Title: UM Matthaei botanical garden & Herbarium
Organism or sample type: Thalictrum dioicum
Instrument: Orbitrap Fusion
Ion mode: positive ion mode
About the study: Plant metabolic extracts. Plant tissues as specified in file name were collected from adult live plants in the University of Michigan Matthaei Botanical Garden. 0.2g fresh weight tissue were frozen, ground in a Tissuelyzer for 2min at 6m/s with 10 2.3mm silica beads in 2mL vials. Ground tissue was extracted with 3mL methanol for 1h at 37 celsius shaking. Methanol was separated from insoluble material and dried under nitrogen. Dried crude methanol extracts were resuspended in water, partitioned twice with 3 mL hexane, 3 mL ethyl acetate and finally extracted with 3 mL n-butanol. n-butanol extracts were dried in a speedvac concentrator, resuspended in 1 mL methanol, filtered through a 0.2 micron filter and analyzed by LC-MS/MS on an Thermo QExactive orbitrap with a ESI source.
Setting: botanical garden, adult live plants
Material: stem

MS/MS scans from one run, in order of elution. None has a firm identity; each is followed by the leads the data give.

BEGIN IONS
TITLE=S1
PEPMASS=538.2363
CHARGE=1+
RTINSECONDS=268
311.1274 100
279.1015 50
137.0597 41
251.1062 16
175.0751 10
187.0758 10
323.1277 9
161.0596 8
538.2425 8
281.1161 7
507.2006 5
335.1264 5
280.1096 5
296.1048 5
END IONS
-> Candidate ion formulas, none certain: C29H36N3O5S+, score 0.15. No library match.

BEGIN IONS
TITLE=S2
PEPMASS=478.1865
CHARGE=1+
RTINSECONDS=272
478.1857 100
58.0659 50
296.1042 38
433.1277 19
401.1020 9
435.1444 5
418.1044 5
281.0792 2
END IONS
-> Best ion formula, uncertain: C27H28NO7+. Another ion of the same compound would help confirm this. (p = 0.56).
Fragment ions: 478.1857: C27H28NO7+ (precursor); 435.1444: C25H23O7+ loss of C2H5N; 433.1277: C25H21O7+ loss of C2H7N; 418.1044: C24H18O7+•; 401.1020: C24H17O6+ loss of C3H11NO; 296.1042: C18H16O4+•; 58.0659: C3H8N+

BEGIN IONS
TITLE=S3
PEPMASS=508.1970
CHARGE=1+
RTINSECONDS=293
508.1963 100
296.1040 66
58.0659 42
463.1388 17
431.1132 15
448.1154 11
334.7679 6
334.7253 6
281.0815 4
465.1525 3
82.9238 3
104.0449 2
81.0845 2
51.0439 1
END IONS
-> Best ion formula, uncertain: C28H30NO8+. (p = 0.75).
Fragment ions: 508.1963: C28H30NO8+ (precursor); 463.1388: C26H23O8+ loss of C2H7N; 448.1154: C25H20O8+•; 431.1132: C25H19O7+ loss of C3H11NO; 296.1040: C18H16O4+•; 281.0815: C17H13O4+; 58.0659: C3H8N+

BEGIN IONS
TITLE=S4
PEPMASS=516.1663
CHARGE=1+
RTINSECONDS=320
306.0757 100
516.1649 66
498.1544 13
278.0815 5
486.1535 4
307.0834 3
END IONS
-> Candidate ion formulas, none certain: C29H26NO8+, score 0.75. If C29H26NO8+: fragments: 498.1544 C29H24NO7+, 306.0757 C18H12NO4+, 278.0815 C17H12NO3+. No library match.

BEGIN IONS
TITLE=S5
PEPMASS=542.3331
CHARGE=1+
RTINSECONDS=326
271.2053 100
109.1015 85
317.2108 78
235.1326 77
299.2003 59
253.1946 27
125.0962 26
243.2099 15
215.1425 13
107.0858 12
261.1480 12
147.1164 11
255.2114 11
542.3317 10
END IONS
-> Low-mass fragments fit 125.0962 C8H13O+, 109.1015 C8H13+, 107.0858 C8H11+. Candidate ion formulas, none certain: C28H48NO9+, score 0.35. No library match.

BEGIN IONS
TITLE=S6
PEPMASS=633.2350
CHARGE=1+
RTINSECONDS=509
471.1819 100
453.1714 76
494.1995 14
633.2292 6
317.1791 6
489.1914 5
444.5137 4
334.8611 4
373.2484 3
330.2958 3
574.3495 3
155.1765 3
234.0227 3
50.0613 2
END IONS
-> Neutral losses: C6H10O5 to 471.1819, C6H12O6 to 453.1714. No confident formula. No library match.
